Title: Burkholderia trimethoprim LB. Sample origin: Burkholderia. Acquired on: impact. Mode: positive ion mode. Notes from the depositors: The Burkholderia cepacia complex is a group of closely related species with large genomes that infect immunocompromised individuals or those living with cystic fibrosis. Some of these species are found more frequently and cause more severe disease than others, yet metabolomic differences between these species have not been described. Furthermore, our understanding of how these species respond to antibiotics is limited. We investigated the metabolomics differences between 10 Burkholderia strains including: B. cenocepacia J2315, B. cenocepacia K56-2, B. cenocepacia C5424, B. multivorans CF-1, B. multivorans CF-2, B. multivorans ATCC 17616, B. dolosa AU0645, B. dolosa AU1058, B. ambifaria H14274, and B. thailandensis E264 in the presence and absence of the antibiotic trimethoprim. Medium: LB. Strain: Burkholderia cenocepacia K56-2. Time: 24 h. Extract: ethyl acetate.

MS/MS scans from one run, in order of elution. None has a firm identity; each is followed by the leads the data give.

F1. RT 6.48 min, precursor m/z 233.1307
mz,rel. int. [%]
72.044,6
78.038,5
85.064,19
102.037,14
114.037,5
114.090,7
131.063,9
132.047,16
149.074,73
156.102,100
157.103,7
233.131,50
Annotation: C10H21N2O2S+; most likely C10H20N2O2S as [M+H]+. No structure assigned. Likely class: Carboxylic acids and derivatives.
Peaks:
233.131 = C10H21N2O2S+ precursor
156.102 = C8H14NO2+ (C2H7NS lost)
149.074 = C5H13N2OS+ (C5H8O lost)
132.047 = C5H10NOS+ (C5H11NO lost)
131.063 = C5H11N2S+ (C5H10O2 lost)
114.090 = C6H12NO+ (C4H9NOS lost)
114.037 = C5H8NS+ (C5H13NO2 lost)
102.037 = C4H8NS+ (C6H13NO2 lost)
85.064 = C5H9O+ (C5H12N2OS lost)
78.038 = C2H8NS+ (C8H13NO2 lost)
72.044 = C3H6NO+ (C7H15NOS lost)
Ranked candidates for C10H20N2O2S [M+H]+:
CC(C)CC(=O)NCCC(=O)NCCS (in silico) (13%)
none of these (87%)

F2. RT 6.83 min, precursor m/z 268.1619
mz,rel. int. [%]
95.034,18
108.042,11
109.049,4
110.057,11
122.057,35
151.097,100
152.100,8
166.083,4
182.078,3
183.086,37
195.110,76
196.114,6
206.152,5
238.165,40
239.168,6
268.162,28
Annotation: C11H23N3NaO3+; most likely C11H23N3O3 as [M+Na]+. No structure assigned. This ion alone may not settle the call.
Peaks:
268.162 = C11H23N3NaO3+ precursor
195.110 = C8H16N2NaO2+ (C3H7NO lost)
166.083 = C7H13NNaO2+ (C4H10N2O lost)
122.057 = C5H9NNaO+ (C6H14N2O2 lost)
110.057 = C4H9NNaO+ (C7H14N2O2 lost)
108.042 = C4H7NNaO+ (C7H16N2O2 lost)

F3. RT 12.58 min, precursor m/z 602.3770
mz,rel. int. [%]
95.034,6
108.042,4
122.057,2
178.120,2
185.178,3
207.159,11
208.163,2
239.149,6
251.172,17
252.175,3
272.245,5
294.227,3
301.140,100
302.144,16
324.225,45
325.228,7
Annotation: Candidate ion formulas, none certain: C29H58NNaO8P+ (97% of fragment height). Low-mass fragments fit 95.034 C3H3N4+.

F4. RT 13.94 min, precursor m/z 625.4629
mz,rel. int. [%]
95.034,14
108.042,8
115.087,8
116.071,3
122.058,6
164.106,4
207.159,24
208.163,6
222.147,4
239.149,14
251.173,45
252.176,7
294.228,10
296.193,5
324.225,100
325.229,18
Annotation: Tentative composition C30H62N6NaO6+.
Peaks:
251.173 = C12H24N2NaO2+
164.106 = C10H14NO+
122.058 = C5H9NNaO+
115.087 = C5H11N2O+
108.042 = C4H7NNaO+

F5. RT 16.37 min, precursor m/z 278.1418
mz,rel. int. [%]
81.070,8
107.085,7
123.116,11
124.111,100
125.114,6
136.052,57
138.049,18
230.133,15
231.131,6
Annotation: Candidate ion formulas, none certain: C12H24NO4S+ (88% of fragment height). Low-mass fragments fit 124.111 C8H14N+, 123.116 C9H15+, 107.085 C8H11+, 81.070 C6H9+.

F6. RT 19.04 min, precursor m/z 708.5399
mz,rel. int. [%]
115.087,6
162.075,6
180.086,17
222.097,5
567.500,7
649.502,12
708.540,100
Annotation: [M+H]+ of C41H73NO8; probably Bacteriohopanetetrol carbapseudopentose ether, CC(CCC(O)C(O)C(O)COC1C(N)C(O)C(O)C1(O)CO)C1CCC2(C)C1CCC1(C)C2CCC2C3(C)CCCC(C)(C)C3CCC21C or a near isomer. Likely class: Prenol lipids.
Peaks:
708.540 = C41H74NO8+ precursor
649.502 = C39H69O7+ (C2H5NO lost)
222.097 = C8H16NO6+
180.086 = C6H14NO5+
162.075 = C6H12NO4+
Ranked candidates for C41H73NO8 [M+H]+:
Bacteriohopanetetrol carbapseudopentose ether, CC(CCC(O)C(O)C(O)COC1C(N)C(O)C(O)C1(O)CO)C1CCC2(C)C1CCC1(C)C2CCC2C3(C)CCCC(C)(C)C3CCC21C (21%)
none of these (79%)

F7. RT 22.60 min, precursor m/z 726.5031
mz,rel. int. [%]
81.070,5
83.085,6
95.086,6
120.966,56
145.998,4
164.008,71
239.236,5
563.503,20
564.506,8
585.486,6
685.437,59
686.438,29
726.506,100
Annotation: Tentatively the lipid PE 33:1 (C38H74NO8P, [M+Na]+).
